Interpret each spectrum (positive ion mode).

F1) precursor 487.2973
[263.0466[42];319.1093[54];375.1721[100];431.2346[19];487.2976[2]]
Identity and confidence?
Tentatively CC(C)(C)c1cc2c(c(C(C)(C)C)c1)OP(=O)(O)Oc1c(cc(C(C)(C)C)cc1C(C)(C)C)C2 (C29H43O4P, [M+H]+). Likely class: Organic phosphoric acids and derivatives. (p = 0.54). tR 5.5 min.
Fragment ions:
263.0466 = C13H12O4P+
319.1093 = C17H20O4P+
375.1721 = C21H28O4P+
431.2346 = C25H36O4P+ loss of C4H8
487.2976 = C29H44O4P+ precursor
Structure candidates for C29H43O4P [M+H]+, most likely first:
CC(C)(C)c1cc2c(c(C(C)(C)C)c1)OP(=O)(O)Oc1c(cc(C(C)(C)C)cc1C(C)(C)C)C2 0.54
CC(C)(C)c1ccc2c(C(C)(C)C)c1Cc1c(C(C)(C)C)ccc(c1C(C)(C)C)OP(=O)(O)O2 0.04
COP1(=O)Oc2c(cc(C(C)(C)C)cc2C(C)(C)C)-c2cc(C(C)(C)C)cc(C(C)(C)C)c2O1 0.04
CC(C)(C)c1cc2c(c(C(C)(C)C)c1)Cc1c(cc(C(C)(C)C)cc1C(C)(C)C)OP(=O)(O)O2 0.04
none of these 0.34

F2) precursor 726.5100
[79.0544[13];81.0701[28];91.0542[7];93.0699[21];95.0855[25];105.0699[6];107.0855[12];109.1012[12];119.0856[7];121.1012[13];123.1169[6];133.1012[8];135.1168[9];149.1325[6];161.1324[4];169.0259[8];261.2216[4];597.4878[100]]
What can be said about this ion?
Tentatively CCC=CCC=CCC=CCCCCCCCC(=O)OC(COC(=O)CCCCCCCC=CCC=CCCCCC)COP(=O)(O)OC or a related isomer (C40H69O8P, [M+NH4]+). (p = 0.66). tR 5.6 min.
Fragment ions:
79.0544 = C6H7+
81.0701 = C6H9+
91.0542 = C7H7+
93.0699 = C7H9+
95.0855 = C7H11+
105.0699 = C8H9+
107.0855 = C8H11+
109.1012 = C8H13+
119.0856 = C9H11+
121.1012 = C9H13+
123.1169 = C9H15+
133.1012 = C10H13+
135.1168 = C10H15+
149.1325 = C11H17+
161.1324 = C12H17+
169.0259 = C4H10O5P+
261.2216 = C18H29O+
Structure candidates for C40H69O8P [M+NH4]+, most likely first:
CCC=CCC=CCC=CCCCCCCCC(=O)OC(COC(=O)CCCCCCCC=CCC=CCCCCC)COP(=O)(O)OC 0.66
CCC=CCC=CCC=CCCCCCCCCCC(=O)OC(COC(=O)CCCCCCCC=CCC=CCCC)COP(=O)(O)OC 0.04
none of these 0.30

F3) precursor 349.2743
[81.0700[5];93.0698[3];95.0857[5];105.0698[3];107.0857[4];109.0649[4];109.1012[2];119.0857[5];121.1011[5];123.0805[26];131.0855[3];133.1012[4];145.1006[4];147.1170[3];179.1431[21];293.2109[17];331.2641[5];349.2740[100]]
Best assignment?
Ion C22H37O3+, likely [M+H]+ of C22H36O3; structure open. This scan alone may not settle the call. (p = 0.78). tR 5.4 min.
Fragment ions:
81.0700 = C6H9+
93.0698 = C7H9+
95.0857 = C7H11+
105.0698 = C8H9+
107.0857 = C8H11+
109.0649 = C7H9O+
109.1012 = C8H13+
119.0857 = C9H11+
121.1011 = C9H13+
123.0805 = C8H11O+
131.0855 = C10H11+
133.1012 = C10H13+
145.1006 = C11H13+
147.1170 = C11H15+
179.1431 = C12H19O+
293.2109 = C18H29O3+ loss of C4H8
331.2641 = C22H35O2+ loss of H2O
349.2740 = C22H37O3+ precursor

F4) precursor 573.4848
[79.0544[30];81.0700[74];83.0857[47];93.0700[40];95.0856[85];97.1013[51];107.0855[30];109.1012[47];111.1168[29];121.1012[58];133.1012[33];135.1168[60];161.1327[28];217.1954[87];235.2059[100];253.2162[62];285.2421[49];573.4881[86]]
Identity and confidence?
Small ions: 161.1327 C12H17+, 135.1168 C10H15+, 133.1012 C10H13+, 121.1012 C9H13+, 111.1168 C8H15+, 109.1012 C8H13+, 107.0855 C8H11+, 97.1013 C7H13+, 95.0856 C7H11+, 93.0700 C7H9+, 83.0857 C6H11+, 81.0700 C6H9+, 79.0544 C6H7+. tR 5.5 min.

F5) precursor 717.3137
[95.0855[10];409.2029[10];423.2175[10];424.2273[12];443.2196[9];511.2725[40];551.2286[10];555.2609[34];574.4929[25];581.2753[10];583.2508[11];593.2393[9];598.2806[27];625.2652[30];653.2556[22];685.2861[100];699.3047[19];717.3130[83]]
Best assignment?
Tentative composition C38H45N4O10+. (p = 0.67). tR 5.6 min.
Fragment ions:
95.0855 = C7H11+
409.2029 = C26H25N4O+
424.2273 = C29H30NO2+
443.2196 = C24H31N2O6+
555.2609 = C32H35N4O5+
583.2508 = C30H37N3O9+•
593.2393 = C33H37O10+
598.2806 = C36H40NO7+
625.2652 = C35H37N4O7+ loss of C3H8O3
685.2861 = C37H41N4O9+ loss of CH4O
699.3047 = C38H43N4O9+ loss of H2O
717.3130 = C38H45N4O10+ precursor
Structure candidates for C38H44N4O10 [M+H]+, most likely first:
COC(=O)CCc1c(CC(=O)OC)c2cc3nc(cc4nc(cc5[nH]c(cc1[nH]2)c(CCC(=O)OC)c5CC(=O)OC)C(C)(O)C4(C)O)C(C)=C3C 0.11
COC(=O)CCc1c(CC(=O)OC)c2cc3nc(cc4[nH]c(cc5nc(cc1[nH]2)C(O)(CCC(=O)OC)C5(O)CC(=O)OC)c(C)c4C)C(C)=C3C 0.07
none of these 0.82

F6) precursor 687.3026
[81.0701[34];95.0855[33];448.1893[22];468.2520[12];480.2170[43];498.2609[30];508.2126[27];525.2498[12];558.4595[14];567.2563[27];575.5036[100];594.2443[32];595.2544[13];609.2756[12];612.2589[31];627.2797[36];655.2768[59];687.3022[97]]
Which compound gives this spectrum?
Tentative composition C37H43N4O9+. This spectrum alone may not be enough to confirm it. (p = 0.62). tR 5.5 min.
Fragment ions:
81.0701 = C6H9+
95.0855 = C7H11+
480.2170 = C31H30NO4+
498.2609 = C27H36N3O6+
508.2126 = C32H30NO5+
525.2498 = C31H33N4O4+
567.2563 = C30H37N3O8+•
594.2443 = C31H36N3O9+ loss of C6H7N
595.2544 = C34H35N4O6+ loss of C3H8O3
612.2589 = C36H38NO8+ loss of CH5N3O
627.2797 = C35H39N4O7+ loss of C2H4O2
655.2768 = C36H39N4O8+ loss of CH4O
687.3022 = C37H43N4O9+ precursor

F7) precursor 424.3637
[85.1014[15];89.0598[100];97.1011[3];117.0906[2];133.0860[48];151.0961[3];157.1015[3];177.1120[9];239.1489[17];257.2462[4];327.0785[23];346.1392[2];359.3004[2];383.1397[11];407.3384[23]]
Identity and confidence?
[M+NH4]+ of C22H46O6; probably Laureth-5, CCCCCCCCCCCCOCCOCCOCCOCCOCCO or a near isomer. Likely class: Organooxygen compounds. (p = 0.80). tR 5.5 min.
Fragment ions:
85.1014 = C6H13+
239.1489 = C10H23O6+
407.3384 = C22H47O6+ loss of NH3
Structure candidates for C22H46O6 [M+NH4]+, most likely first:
Laureth-5, CCCCCCCCCCCCOCCOCCOCCOCCOCCO 0.80
none of these 0.20

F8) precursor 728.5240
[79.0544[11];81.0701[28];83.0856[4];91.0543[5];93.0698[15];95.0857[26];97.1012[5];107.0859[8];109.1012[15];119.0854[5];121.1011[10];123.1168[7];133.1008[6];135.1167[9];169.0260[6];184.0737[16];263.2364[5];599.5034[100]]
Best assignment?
Tentative composition C40H75NO8P+. Likely class: Glycerophospholipids. (p = 0.85). tR 5.4 min.
Fragment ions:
79.0544 = C6H7+
81.0701 = C6H9+
83.0856 = C6H11+
91.0543 = C7H7+
93.0698 = C7H9+
95.0857 = C7H11+
97.1012 = C7H13+
107.0859 = C8H11+
109.1012 = C8H13+
119.0854 = C9H11+
121.1011 = C9H13+
123.1168 = C9H15+
133.1008 = C10H13+
135.1167 = C10H15+
169.0260 = C4H10O5P+
184.0737 = C5H15NO4P+
263.2364 = C18H31O+
599.5034 = C39H67O4+

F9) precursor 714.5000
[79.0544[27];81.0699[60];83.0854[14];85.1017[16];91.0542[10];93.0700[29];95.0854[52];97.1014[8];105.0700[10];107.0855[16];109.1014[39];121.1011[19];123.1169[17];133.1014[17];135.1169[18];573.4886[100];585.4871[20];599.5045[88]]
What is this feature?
Ranked ion formulas (unconfirmed): C39H74NO6P2+ 0.46. Small ions: 135.1169 C10H15+, 133.1014 C10H13+, 123.1169 C9H15+, 121.1011 C9H13+, 109.1014 C8H13+, 107.0855 C8H11+, 105.0700 C8H9+, 97.1014 C7H13+, 95.0854 C7H11+, 93.0700 C7H9+, 91.0542 C7H7+, 85.1017 C6H13+, 83.0854 C6H11+, 81.0699 C6H9+, 79.0544 C6H7+. tR 5.4 min.

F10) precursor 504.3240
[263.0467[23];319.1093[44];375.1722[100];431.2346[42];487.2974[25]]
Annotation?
Tentatively CC(C)(C)c1cc2c(c(C(C)(C)C)c1)OP(=O)(O)Oc1c(cc(C(C)(C)C)cc1C(C)(C)C)C2 (C29H43O4P, [M+NH4]+). (p = 0.63). tR 5.5 min.
Fragment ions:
263.0467 = C13H12O4P+
319.1093 = C17H20O4P+
375.1722 = C21H28O4P+
431.2346 = C25H36O4P+ loss of C4H11N
487.2974 = C29H44O4P+ loss of NH3
Structure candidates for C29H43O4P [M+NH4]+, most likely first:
CC(C)(C)c1cc2c(c(C(C)(C)C)c1)OP(=O)(O)Oc1c(cc(C(C)(C)C)cc1C(C)(C)C)C2 0.63
none of these 0.37

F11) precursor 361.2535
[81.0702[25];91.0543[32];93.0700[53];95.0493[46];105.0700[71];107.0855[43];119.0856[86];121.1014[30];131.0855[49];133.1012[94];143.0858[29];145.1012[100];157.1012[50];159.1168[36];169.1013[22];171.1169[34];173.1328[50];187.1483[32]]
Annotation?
Ranked ion formulas (unconfirmed): C26H33O+ 0.88. Under C26H33O+: assigned ions: 187.1483 C14H19+, 173.1328 C13H17+, 171.1169 C13H15+, 169.1013 C13H13+, 159.1168 C12H15+, 157.1012 C12H13+, 145.1012 C11H13+, 143.0858 C11H11+, 133.1012 C10H13+, 131.0855 C10H11+, 121.1014 C9H13+, 119.0856 C9H11+, 107.0855 C8H11+, 105.0700 C8H9+, 95.0493 C6H7O+, 93.0700 C7H9+, 91.0543 C7H7+, 81.0702 C6H9+. tR 5.4 min.

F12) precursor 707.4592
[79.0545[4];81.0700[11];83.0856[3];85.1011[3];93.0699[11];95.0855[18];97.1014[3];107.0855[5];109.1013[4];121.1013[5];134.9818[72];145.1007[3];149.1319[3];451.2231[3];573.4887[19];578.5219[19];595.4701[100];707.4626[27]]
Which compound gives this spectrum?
Ion C38H69NaO8P+, likely [M+Na]+ of C38H69O8P; structure open. Likely class: Glycerophospholipids. (p = 0.94). tR 5.4 min.
Fragment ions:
79.0545 = C6H7+
81.0700 = C6H9+
93.0699 = C7H9+
95.0855 = C7H11+
107.0855 = C8H11+
121.1013 = C9H13+
134.9818 = CH5NaO4P+
573.4887 = C37H65O4+
707.4626 = C38H69NaO8P+ precursor
Structure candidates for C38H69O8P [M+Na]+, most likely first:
CCC=CCC=CCC=CCCCCCCCC(=O)OC(COC(=O)CCCCCCCCCCCCCCC)COP(=O)(O)OC 0.30
CCC=CCC=CCC=CCCCCCCCC(=O)OCC(COP(=O)(O)OC)OC(=O)CCCCCCCCCCCCCCC (in silico) 0.04
CCCCC=CCC=CCCCCCCCC(=O)OC(COC(=O)CCCCCCCC=CCCCCCCC)COP(=O)(O)OC 0.03
none of these 0.63

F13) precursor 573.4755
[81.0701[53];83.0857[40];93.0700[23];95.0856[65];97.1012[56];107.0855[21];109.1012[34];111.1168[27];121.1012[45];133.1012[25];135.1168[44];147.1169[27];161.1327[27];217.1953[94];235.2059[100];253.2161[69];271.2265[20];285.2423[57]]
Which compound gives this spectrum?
Ion C33H65O7+, likely [M+H]+ of C33H64O7; structure open. (p = 0.78). tR 5.5 min.
Fragment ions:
81.0701 = C6H9+
83.0857 = C6H11+
93.0700 = C7H9+
95.0856 = C7H11+
97.1012 = C7H13+
107.0855 = C8H11+
109.1012 = C8H13+
111.1168 = C8H15+
121.1012 = C9H13+
133.1012 = C10H13+
135.1168 = C10H15+
147.1169 = C11H15+
161.1327 = C12H17+
217.1953 = C16H25+
235.2059 = C16H27O+
253.2161 = C16H29O2+
271.2265 = C16H31O3+
285.2423 = C17H33O3+

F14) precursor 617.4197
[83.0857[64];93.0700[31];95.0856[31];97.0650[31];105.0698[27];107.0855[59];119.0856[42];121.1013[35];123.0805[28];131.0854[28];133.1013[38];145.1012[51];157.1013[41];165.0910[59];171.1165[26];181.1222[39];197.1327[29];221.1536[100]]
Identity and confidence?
Ion C40H57O5+, likely [M+H]+ of C40H56O5; structure open. Likely class: Prenol lipids. (p = 0.88). tR 5.6 min.
Fragment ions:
83.0857 = C6H11+
93.0700 = C7H9+
95.0856 = C7H11+
97.0650 = C6H9O+
105.0698 = C8H9+
107.0855 = C8H11+
119.0856 = C9H11+
121.1013 = C9H13+
123.0805 = C8H11O+
131.0854 = C10H11+
133.1013 = C10H13+
145.1012 = C11H13+
157.1013 = C12H13+
165.0910 = C10H13O2+
171.1165 = C13H15+
181.1222 = C11H17O2+
197.1327 = C15H17+
221.1536 = C14H21O2+

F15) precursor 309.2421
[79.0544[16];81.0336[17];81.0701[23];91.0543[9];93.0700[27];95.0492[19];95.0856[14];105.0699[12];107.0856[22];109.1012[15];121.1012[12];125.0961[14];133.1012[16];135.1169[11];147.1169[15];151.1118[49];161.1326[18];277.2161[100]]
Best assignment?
Likely the lipid FA 18:3;O methyl ester (C19H32O3, [M+H]+). (p = 0.75). tR 5.6 min.
Fragment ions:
79.0544 = C6H7+
81.0336 = C5H5O+
81.0701 = C6H9+
91.0543 = C7H7+
93.0700 = C7H9+
95.0492 = C6H7O+
95.0856 = C7H11+
105.0699 = C8H9+
107.0856 = C8H11+
109.1012 = C8H13+
121.1012 = C9H13+
125.0961 = C8H13O+
133.1012 = C10H13+
135.1169 = C10H15+
147.1169 = C11H15+
151.1118 = C10H15O+
161.1326 = C12H17+
277.2161 = C18H29O2+ loss of CH4O

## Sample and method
Organism or sample type: Cucumis melo
Acquired on: q-exactive
Study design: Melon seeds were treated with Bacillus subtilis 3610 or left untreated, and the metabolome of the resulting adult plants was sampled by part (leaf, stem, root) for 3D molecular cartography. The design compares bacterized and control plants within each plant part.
This injection: time: 45 days plant; treatment: untreated seeds (control); material: stem
Dataset: Bacterized plants 2 - control and 3610
